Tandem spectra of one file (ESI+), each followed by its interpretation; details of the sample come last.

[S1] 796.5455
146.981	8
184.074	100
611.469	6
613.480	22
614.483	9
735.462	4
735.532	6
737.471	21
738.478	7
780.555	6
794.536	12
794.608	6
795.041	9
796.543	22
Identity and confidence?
Best ion formula, uncertain: C42H80NNaO9P+. This ion alone may not settle the call. (p = 0.89). tR 543 s.
Annotated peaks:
- 146.981 C2H5NaO4P+
- 611.469 C39H63O5+
- 735.532 C41H77NaO7P+
- 737.471 C39H71NaO9P+
- 796.543 precursor

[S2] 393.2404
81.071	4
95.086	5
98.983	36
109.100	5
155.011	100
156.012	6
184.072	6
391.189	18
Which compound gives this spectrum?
Composition C19H38O6P+; not identified further. (p = 0.99). tR 431 s.
Annotated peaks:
- 81.071 C6H9+
- 95.086 C7H11+
- 98.983 H4O4P+
- 155.011 C3H8O5P+

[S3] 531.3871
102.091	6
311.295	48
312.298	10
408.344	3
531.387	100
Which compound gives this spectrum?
C27H56NaO8+; most likely C27H56O8 as [M+Na]+. No structure assigned. This ion alone may not settle the call. (p = 0.70). tR 452 s.
Annotated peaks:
- 311.295 C20H39O2+
- 531.387 precursor

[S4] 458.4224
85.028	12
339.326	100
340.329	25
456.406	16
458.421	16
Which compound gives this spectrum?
Ranked ion formulas (unconfirmed): C27H56NO4+, score 0.56. If C27H56NO4+: fragment formulas: 339.326 C22H43O2+, 85.028 C4H5O2+. tR 490 s.

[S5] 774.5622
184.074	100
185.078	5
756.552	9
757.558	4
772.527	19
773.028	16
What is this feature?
C42H81NO9P+; most likely C42H80NO9P as [M+H]+. No structure assigned. This scan alone may not settle the call. (p = 0.82). tR 541 s.
Annotated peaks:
- 184.074 C5H15NO4P+
- 756.552 C42H79NO8P+

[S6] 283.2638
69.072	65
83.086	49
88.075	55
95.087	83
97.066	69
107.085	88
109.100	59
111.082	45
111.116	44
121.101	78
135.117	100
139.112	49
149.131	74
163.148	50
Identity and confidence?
C18H35O2+; most likely C18H34O2 as [M+H]+. No structure assigned. (p = 0.83). tR 507 s.
Annotated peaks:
- 83.086 C6H11+
- 97.066 C6H9O+
- 107.085 C8H11+
- 109.100 C8H13+
- 111.116 C8H15+
- 121.101 C9H13+
- 135.117 C10H15+
- 139.112 C9H15O+

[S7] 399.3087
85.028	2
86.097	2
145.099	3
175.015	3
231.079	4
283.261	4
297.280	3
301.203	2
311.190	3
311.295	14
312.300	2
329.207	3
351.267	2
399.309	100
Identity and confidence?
Fragments with one fitting formula: 86.097 C5H12N+, 85.028 C4H5O2+. tR 456 s.

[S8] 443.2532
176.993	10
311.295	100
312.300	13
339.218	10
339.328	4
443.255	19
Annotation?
Best ion formula, uncertain: C21H41NaO6P+. This ion alone may not settle the call. (p = 0.66). tR 488 s.
Annotated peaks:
- 176.993 C3H7NaO5P+
- 311.295 C20H39O2+
- 443.255 precursor

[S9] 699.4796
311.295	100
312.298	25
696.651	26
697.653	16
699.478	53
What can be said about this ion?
Best ion formula, uncertain: C38H69NO8P+. The selected precursor is its M+1 isotope peak. (p = 0.56). tR 538 s.

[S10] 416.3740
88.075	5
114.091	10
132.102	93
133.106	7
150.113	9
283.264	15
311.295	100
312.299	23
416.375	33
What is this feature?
Tentatively CCCCCCCCCCCCCCCCCC(=O)OCCN(CCO)CCO or a related isomer (C24H49NO4, [M+H]+). Likely class: Fatty Acyls. (p = 0.63). tR 441 s.
Annotated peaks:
- 88.075 C4H10NO+
- 114.091 C6H12NO+
- 132.102 C6H14NO2+
- 150.113 C6H16NO3+
- 283.264 C18H35O2+
- 311.295 C20H39O2+
- 416.375 precursor
Candidates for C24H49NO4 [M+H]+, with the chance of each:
- CCCCCCCCCCCCCCCCCC(=O)OCCN(CCO)CCO, p=0.63
- something else, p=0.37

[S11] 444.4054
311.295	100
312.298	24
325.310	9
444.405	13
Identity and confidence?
Best ion formula, uncertain: C26H54NO4+. (p = 0.68). tR 472 s.
Annotated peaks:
- 311.295 C20H39O2+
- 325.310 C21H41O2+
- 444.405 precursor
Candidates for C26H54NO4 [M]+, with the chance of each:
- CCCCCCCCCCCCCCCCCC(=O)OCC[N+](C)(C)CCOCCO (in silico), p=0.11
- something else, p=0.89

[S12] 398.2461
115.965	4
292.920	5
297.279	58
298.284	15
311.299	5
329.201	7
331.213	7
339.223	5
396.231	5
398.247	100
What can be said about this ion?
Composition C26H33NNaO+; not identified further. This ion alone may not settle the call. tR 448 s.

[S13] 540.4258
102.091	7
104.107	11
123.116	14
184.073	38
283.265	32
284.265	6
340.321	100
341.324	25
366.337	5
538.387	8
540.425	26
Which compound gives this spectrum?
Fragments with one fitting formula: 104.107 C5H14NO+, 102.091 C5H12NO+. tR 440 s.

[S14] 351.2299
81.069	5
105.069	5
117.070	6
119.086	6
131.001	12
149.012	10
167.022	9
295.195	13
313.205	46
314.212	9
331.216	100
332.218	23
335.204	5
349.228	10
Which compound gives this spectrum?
Fragments with one fitting formula: 119.086 C9H11+, 117.070 C9H9+. tR 471 s.

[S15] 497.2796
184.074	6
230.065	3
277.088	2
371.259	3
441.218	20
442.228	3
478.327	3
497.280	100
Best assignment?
[M+H]+ of C24H40N4O5S; best candidate, uncertain: Cc1c(C)c(S(=O)(=O)NC(N)=NCCCC(N)C(=O)OC(C)(C)C)c(C)c2c1OC(C)(C)CC2. This scan alone may not settle the call. (p = 0.53). tR 466 s.
Annotated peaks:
- 230.065 C7H10N4O5+•
- 277.088 C13H15N3O2S+•
- 441.218 C20H33N4O5S+
- 497.280 precursor
Candidates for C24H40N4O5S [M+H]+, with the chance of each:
- Cc1c(C)c(S(=O)(=O)NC(N)=NCCCC(N)C(=O)OC(C)(C)C)c(C)c2c1OC(C)(C)CC2, p=0.53
- something else, p=0.47

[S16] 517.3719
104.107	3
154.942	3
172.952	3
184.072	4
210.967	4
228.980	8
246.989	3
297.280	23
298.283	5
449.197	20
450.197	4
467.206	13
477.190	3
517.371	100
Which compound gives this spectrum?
Best ion formula, uncertain: C26H54NaO8+. This ion alone may not settle the call. tR 430 s.

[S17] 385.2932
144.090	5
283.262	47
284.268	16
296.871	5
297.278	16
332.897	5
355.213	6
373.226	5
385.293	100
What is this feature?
Not annotated. tR 439 s.

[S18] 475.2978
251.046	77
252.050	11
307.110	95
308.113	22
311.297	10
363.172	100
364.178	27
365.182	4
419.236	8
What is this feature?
C28H44O4P+; most likely C28H43O4P as [M+H]+. No structure assigned. Likely class: Organic phosphoric acids and derivatives. (p = 0.90). tR 464 s.
Annotated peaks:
- 251.046 C12H12O4P+
- 307.110 C16H20O4P+
- 363.172 C20H28O4P+
- 419.236 C24H36O4P+
Candidates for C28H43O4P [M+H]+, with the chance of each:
- bis(2,4-ditert-butylphenyl) hydrogen phosphate, CC(C)(C)c1ccc(OP(=O)(O)Oc2ccc(C(C)(C)C)cc2C(C)(C)C)c(C(C)(C)C)c1, p=0.30
- bis(2,6-ditert-butylphenyl) hydrogen phosphate, CC(C)(C)c1cccc(C(C)(C)C)c1OP(=O)(O)Oc1c(C(C)(C)C)cccc1C(C)(C)C, p=0.07
- CC(C)(C)CC(C)(C)c1ccc(OP(=O)(O)Oc2ccc(C(C)(C)CC(C)(C)C)cc2)cc1, p=0.04
- bis(3,5-ditert-butylphenyl) hydrogen phosphate, CC(C)(C)c1cc(OP(=O)(O)Oc2cc(C(C)(C)C)cc(C(C)(C)C)c2)cc(C(C)(C)C)c1, p=0.03
- something else, p=0.56

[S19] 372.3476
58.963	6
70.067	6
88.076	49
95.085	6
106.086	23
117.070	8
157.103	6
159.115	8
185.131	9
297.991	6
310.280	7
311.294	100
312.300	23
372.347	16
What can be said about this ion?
Tentatively N,N-bis(2-hydroxyethyl)octadecanamide, CCCCCCCCCCCCCCCCCC(=O)N(CCO)CCO or a related isomer (C22H45NO3, [M+H]+). (p = 0.51). tR 443 s.
Annotated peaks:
- 88.076 C4H10NO+
- 95.085 C7H11+
- 106.086 C4H12NO2+
- 117.070 C9H9+
- 311.294 C20H39O2+
- 372.347 precursor
Candidates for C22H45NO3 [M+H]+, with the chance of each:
- N,N-bis(2-hydroxyethyl)octadecanamide, CCCCCCCCCCCCCCCCCC(=O)N(CCO)CCO, p=0.35
- 2-(2-hydroxyethylamino)ethyl octadecanoate, CCCCCCCCCCCCCCCCCC(=O)OCCNCCO, p=0.04
- something else, p=0.61

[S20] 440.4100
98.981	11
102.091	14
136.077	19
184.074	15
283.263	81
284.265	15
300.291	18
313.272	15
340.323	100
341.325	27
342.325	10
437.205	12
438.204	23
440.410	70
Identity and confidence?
Composition C27H54NO3+; not identified further. This scan alone may not settle the call. tR 433 s.

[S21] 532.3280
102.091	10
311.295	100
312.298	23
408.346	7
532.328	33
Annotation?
Fragments with one fitting formula: 102.091 C5H12NO+. Ranked ion formulas (unconfirmed): C25H51NNaO7S+, score 0.10. tR 449 s.

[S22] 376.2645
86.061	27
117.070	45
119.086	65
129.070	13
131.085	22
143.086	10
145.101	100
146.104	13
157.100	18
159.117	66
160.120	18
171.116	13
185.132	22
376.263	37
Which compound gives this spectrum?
C26H34NO+; most likely C26H33NO as [M+H]+. No structure assigned. (p = 0.87). tR 446 s.
Annotated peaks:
- 86.061 C4H8NO+
- 117.070 C9H9+
- 119.086 C9H11+
- 129.070 C10H9+
- 131.085 C10H11+
- 143.086 C11H11+
- 145.101 C11H13+
- 159.117 C12H15+
- 171.116 C13H15+
- 185.132 C14H17+
- 376.263 precursor

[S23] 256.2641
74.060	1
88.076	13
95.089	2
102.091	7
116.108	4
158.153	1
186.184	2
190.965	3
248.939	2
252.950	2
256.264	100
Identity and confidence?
Tentatively Palmitamide, CCCCCCCCCCCCCCCC(N)=O or a related isomer (C16H33NO, [M+H]+). Likely class: Fatty Acyls. This scan alone may not settle the call. (p = 0.58). tR 462 s.
Annotated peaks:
- 74.060 C3H8NO+
- 88.076 C4H10NO+
- 102.091 C5H12NO+
- 116.108 C6H14NO+
- 158.153 C9H20NO+
- 256.264 precursor
Candidates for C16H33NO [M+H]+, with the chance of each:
- Palmitamide, CCCCCCCCCCCCCCCC(N)=O, p=0.15
- N-methylpentadecanamide, CCCCCCCCCCCCCCC(=O)NC, p=0.06
- N-ethyltetradecanamide, CCCCCCCCCCCCCC(=O)NCC, p=0.04
- something else, p=0.75

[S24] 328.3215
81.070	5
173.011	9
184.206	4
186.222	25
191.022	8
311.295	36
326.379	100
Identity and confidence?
Best ion formula, uncertain: C20H42NO2+. Much of the strong signal is not assigned to this ion. tR 445 s.

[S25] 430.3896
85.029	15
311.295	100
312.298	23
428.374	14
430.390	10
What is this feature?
Best ion formula, uncertain: C25H52NO4+. (p = 0.69). tR 447 s.
Annotated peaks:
- 85.029 C4H5O2+
- 311.295 C20H39O2+
- 430.390 precursor
Candidates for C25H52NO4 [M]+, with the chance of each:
- bis(2-hydroxyethyl)-methyl-(2-octadecanoyloxyethyl)azanium, CCCCCCCCCCCCCCCCCC(=O)OCC[N+](C)(CCO)CCO, p=0.21
- something else, p=0.79

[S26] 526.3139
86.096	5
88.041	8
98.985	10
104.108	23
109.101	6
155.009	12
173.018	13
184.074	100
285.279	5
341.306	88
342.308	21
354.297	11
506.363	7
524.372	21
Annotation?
Likely the lipid LPS 18:0 (C24H48NO9P, [M+H]+). This scan alone may not settle the call. (p = 0.72). tR 438 s.
Annotated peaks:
- 86.096 C5H12N+
- 98.985 H4O4P+
- 109.101 C8H13+
- 184.074 C5H15NO4P+
- 285.279 C18H37O2+
- 341.306 C21H41O3+

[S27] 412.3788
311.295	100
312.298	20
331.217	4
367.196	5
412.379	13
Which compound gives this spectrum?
Best ion formula, uncertain: C25H50NO3+. (p = 0.74). tR 472 s.
Annotated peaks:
- 311.295 C20H39O2+
- 412.379 precursor
Candidates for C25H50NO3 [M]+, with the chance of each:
- 2-(4-methylmorpholin-4-ium-4-yl)ethyl octadecanoate, CCCCCCCCCCCCCCCCCC(=O)OCC[N+]1(C)CCOCC1, p=0.24
- something else, p=0.76

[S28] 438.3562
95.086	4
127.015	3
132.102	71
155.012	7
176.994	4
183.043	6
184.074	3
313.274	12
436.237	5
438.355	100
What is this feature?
Tentatively CCCCCCCCCCCCCCCCCC(=O)OCCN(CCO)CCO or a related isomer (C24H49NO4, [M+Na]+). (p = 0.67). tR 441 s.
Annotated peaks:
- 95.086 C7H11+
- 132.102 C6H14NO2+
- 313.274 C19H37O3+
- 438.355 precursor
Candidates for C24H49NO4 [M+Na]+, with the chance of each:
- CCCCCCCCCCCCCCCCCC(=O)OCCN(CCO)CCO, p=0.67
- something else, p=0.33

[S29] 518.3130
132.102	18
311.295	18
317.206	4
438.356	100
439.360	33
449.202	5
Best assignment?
C24H49NNaO7S+; most likely C24H49NO7S as [M+Na]+. No structure assigned. (p = 0.89). tR 453 s.
Annotated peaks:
- 132.102 C6H14NO2+
- 311.295 C20H39O2+
- 438.356 C24H49NNaO4+
Candidates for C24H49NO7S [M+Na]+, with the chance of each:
- CCCCCCCCCCCCCCCCCC(=O)OCCN(CCO)CCOS(=O)(=O)O (in silico), p=0.21
- something else, p=0.79

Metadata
Sample origin: Mus musculus
Instrument: impact
Preparation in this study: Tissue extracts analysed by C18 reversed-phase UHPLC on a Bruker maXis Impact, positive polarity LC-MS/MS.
Material: cervix
Method: C18 RP-UHPLC positive maXis Impact
